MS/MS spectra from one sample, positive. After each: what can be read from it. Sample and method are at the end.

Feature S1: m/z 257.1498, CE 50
[70.029,10] = C3H4NO+;[70.065,20] = C4H8N+;[84.081,42] = C5H10N+;[91.065,7];[98.060,26] = C5H8NO+;[98.096,100] = C6H12N+;[116.034,18] = C4H6NO3+;[139.087,10];[142.124,6];[223.115,6];[223.143,23]
Interpretation: Best ion formula, uncertain: C12H21N2O4+. The spectrum may be mixed. tR 14.6 min.

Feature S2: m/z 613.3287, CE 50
[70.065,31] = C4H8N+;[84.081,40] = C5H10N+;[94.116,17];[110.071,91] = C5H8N3+;[122.071,48] = C6H8N3+;[133.963,17];[147.898,17];[166.061,20] = C7H8N3O2+;[167.092,28];[239.114,100] = C10H15N4O3+;[260.974,19];[352.198,21] = C16H26N5O4+;[407.482,16];[419.758,18]
Interpretation: Likely formula C26H44N8O9 ([M+H]+, ion C26H45N8O9+). Likely class: Polypeptides. tR 14.6 min.

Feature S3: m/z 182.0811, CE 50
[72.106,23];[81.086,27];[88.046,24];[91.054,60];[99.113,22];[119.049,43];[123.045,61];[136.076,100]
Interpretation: Neutral losses: CH2O2 to 136.076. Low-mass fragments fit 136.076 C8H10NO+, 91.054 C7H7+. tR 14.6 min.

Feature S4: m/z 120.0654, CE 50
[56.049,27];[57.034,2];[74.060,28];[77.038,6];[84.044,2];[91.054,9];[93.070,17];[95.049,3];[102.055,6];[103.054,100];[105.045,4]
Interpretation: Ion formula C4H10NO3+; adduct and structure open. tR 14.6 min.

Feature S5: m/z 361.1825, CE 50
[60.056,15];[70.065,100] = C4H8N+;[112.087,21] = C5H10N3+;[140.082,21] = C6H10N3O+;[151.027,14];[361.184,16] = precursor
Interpretation: Best ion formula, uncertain: C13H25N6O6+. tR 14.6 min.
Candidates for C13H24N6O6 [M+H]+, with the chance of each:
Arg-Gly-Glu, NC(N)=NCCCC(N)C(=O)NCC(=O)NC(CCC(=O)O)C(=O)O: 26%
Arg-Asp-Ala, CC(NC(=O)C(CC(=O)O)NC(=O)C(N)CCCN=C(N)N)C(=O)O: 3%
something else: 71%

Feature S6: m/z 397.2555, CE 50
[56.049,3];[83.060,4];[84.081,69] = C5H10N+;[86.096,7] = C5H12N+;[95.060,6] = C5H7N2+;[101.107,3];[110.071,100] = C5H8N3+;[129.102,20] = C6H13N2O+;[152.143,4] = C10H18N+;[156.077,84] = C6H10N3O2+;[197.165,5] = C11H21N2O+;[251.150,3];[269.161,8] = C12H21N4O3+;[397.255,2] = precursor
Interpretation: [M+H]+ of C18H32N6O4; a weak lead is CC(C)CC(NC(=O)C(Cc1cnc[nH]1)NC(=O)C(N)CCCCN)C(=O)O or something close to it. Likely class: Polypeptides. tR 14.6 min.

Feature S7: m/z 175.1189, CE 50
[52.016,7];[60.056,31];[70.065,100] = C4H8N+;[72.081,17] = C4H10N+;[84.081,22] = C5H10N+;[86.097,9] = C5H12N+;[112.076,20];[116.071,17] = C5H10NO2+ (*CCCC(N)C(=O)O)
Interpretation: [M+H]+ of C6H14N4O2, probably Arginine, NC(N)=NCCCC(N)C(=O)O. Likely class: Carboxylic acids and derivatives. tR 14.6 min.
Candidates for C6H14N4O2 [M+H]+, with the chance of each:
Arginine, NC(N)=NCCCC(N)C(=O)O: 79%
something else: 21%

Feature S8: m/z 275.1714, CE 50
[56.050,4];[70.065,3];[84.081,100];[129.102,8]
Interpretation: Low-mass fragments fit 129.102 C6H13N2O+, 84.081 C5H10N+. tR 14.6 min.

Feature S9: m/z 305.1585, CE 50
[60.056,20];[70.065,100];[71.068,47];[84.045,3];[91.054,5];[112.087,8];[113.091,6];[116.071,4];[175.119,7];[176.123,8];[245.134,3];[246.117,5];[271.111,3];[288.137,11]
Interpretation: Low-mass fragments fit 112.087 C5H10N3+, 91.054 C7H7+, 70.065 C4H8N+. The spectrum may be mixed. tR 14.6 min.

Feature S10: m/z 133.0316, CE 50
[44.979,36] = CHS+;[53.039,8] = C4H5+;[57.033,6] = C3H5O+;[58.995,14] = C2H3S+;[61.011,88] = C2H5S+;[70.065,9];[77.006,6] = C2H5OS+;[85.011,12] = C4H5S+;[85.029,10] = C4H5O2+;[86.097,9];[87.026,100] = C4H7S+;[87.099,31];[105.037,5] = C4H9OS+;[133.031,26] = precursor
Interpretation: Likely formula C5H8O2S ([M+H]+, ion C5H9O2S+). The spectrum may be mixed. tR 14.6 min.
Candidates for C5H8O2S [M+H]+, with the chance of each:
3-methylsulfanyloxolan-2-one, CSC1CCOC1=O: 19%
something else: 81%

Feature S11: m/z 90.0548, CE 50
[44.049,100] = C2H6N+;[72.081,3];[73.084,4];[90.055,2] = precursor
Interpretation: [M+H]+ of C3H7NO2; best candidate, uncertain: Alanine, CC(N)C(=O)O. Likely class: Carboxylic acids and derivatives. tR 14.6 min.
Candidates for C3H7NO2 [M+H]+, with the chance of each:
Alanine, CC(N)C(=O)O: 65%
Sarcosine, CNCC(=O)O: 6%
something else: 29%

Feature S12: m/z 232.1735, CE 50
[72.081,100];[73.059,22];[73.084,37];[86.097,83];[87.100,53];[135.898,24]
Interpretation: [M+H]+ of C11H22N2O3; a weak lead is ValylIsoleucine, CCC(C)C(NC(=O)C(N)C(C)C)C(=O)O or something close to it. Likely class: Carboxylic acids and derivatives. The selected precursor is its M+1 isotope peak. tR 14.6 min.

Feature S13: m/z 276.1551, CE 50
[56.049,3];[84.081,100] = C5H10N+;[129.102,5] = C6H13N2O+;[259.130,3]
Interpretation: [M+H]+ of C11H21N3O5; a weak lead is lysylglutamic acid, NCCCCC(N)C(=O)NC(CCC(=O)O)C(=O)O or something close to it. Likely class: Carboxylic acids and derivatives. tR 14.6 min.
Candidates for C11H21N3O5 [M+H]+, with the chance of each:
lysylglutamic acid, NCCCCC(N)C(=O)NC(CCC(=O)O)C(=O)O: 54%
gamma-Glutamyllysine, NCCCCC(NC(=O)CCC(N)C(=O)O)C(=O)O: 3%
something else: 43%

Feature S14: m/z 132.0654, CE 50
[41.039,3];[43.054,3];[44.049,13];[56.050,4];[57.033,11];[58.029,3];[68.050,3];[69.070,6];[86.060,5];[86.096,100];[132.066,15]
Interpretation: Ion formula C5H10NO3+; adduct and structure open. Much of the strong signal is not assigned to this ion. The spectrum may be mixed. tR 14.6 min.

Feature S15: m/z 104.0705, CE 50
[56.049,100] = C3H6N+;[57.033,5] = C3H5O+;[58.065,10] = C3H8N+;[61.011,58];[74.060,5] = C3H8NO+;[87.044,6] = C4H7O2+;[87.099,5];[101.917,3];[104.071,11] = precursor
Interpretation: Likely formula C4H9NO2 ([M+H]+, ion C4H10NO2+). tR 14.6 min.
Candidates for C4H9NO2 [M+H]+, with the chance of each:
(3-aminooxetan-3-yl)methanol, NC1(CO)COC1: 11%
something else: 89%

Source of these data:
Species: Escherichia coli
Mass spectrometer: Thermo Orbitrap Exploris 240
Strain: clinical isolate
Material: culture supernatant
Time: 2 h
Treatment: untreated growth control
Title: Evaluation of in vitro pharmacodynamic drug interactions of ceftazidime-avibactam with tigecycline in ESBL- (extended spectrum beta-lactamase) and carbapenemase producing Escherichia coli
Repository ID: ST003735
